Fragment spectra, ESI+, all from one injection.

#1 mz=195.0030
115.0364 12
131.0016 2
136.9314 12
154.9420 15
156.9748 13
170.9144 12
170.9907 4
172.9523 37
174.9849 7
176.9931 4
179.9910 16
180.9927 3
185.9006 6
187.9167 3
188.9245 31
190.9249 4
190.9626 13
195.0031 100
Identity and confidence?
Reads as inorganic or metal-containing ion. Observed at 0.3 min.

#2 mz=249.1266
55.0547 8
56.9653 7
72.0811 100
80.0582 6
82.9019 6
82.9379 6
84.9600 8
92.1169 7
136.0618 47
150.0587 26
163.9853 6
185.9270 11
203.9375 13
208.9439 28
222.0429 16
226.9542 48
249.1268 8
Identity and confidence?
Likely formula C10H20N2O3S ([M+H]+, ion C10H21N2O3S+). Observed at 0.5 min.

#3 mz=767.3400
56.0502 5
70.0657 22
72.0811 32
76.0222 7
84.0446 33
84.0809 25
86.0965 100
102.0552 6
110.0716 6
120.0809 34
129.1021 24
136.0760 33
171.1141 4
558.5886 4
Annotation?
Low-mass fragments fit 136.0760 C8H10NO+, 129.1021 C6H13N2O+, 120.0809 C8H10N+, 110.0716 C5H8N3+, 102.0552 C4H8NO2+, 86.0965 C5H12N+, 84.0809 C5H10N+, 84.0446 C4H6NO+, 72.0811 C4H10N+, 70.0657 C4H8N+. No confident formula. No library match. Observed at 5.0 min.

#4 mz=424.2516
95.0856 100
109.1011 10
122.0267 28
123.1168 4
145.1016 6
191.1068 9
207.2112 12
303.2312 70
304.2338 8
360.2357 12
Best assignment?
Ion formula probably C23H38NO4S+. Observed at 5.6 min.
Fragment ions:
  95.0856 C7H11+
  109.1011 C8H13+
  122.0267 C3H8NO2S+
  123.1168 C9H15+
  145.1016 C11H13+
  191.1068 C12H15O2+
  207.2112 C15H27+
  303.2312 C20H31O2+
  360.2357 C22H34NOS+

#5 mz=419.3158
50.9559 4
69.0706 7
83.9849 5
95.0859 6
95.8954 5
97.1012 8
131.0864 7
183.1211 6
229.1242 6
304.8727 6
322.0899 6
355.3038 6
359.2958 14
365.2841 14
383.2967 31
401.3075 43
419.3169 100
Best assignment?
The ion is C26H43O4+. Observed at 7.2 min.

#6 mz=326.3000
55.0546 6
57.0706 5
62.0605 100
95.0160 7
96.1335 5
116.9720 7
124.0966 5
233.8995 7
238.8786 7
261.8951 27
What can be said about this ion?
Low-mass fragments fit 62.0605 C2H8NO+, 55.0546 C4H7+. No confident formula. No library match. Observed at 7.4 min.

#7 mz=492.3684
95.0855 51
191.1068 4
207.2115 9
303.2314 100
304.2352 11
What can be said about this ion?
Ion formula probably C29H50NO5+. Observed at 7.7 min.
Fragment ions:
  95.0855 C7H11+
  191.1068 C12H15O2+
  207.2115 C15H27+
  303.2314 C20H31O2+

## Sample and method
Organism or sample type: Mus musculus
Instrument: Q Exactive
Sample metadata: extract: methanol-water (1:1); sex: female; material: bladder; method: C18 reverse phase, positive ESI, Q Exactive
Project: ABX 3D Mouse Plates 17-21
Tags: Antibiotics, mouse models
